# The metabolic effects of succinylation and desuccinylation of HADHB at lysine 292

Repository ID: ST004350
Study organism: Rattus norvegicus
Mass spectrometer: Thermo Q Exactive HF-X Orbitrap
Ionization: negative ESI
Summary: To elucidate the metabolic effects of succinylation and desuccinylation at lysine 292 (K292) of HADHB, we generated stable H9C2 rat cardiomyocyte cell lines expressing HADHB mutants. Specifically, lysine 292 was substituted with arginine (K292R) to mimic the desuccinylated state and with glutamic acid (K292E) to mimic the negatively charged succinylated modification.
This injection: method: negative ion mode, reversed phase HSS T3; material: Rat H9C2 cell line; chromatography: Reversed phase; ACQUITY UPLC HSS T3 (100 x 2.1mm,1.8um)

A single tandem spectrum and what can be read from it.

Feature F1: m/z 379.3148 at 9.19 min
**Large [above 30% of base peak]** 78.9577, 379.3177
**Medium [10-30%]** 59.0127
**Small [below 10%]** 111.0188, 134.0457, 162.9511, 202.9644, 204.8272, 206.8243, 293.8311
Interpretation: By mass alone: 111.0188 C4H3N2O2-, 59.0127 C2H3O2-.
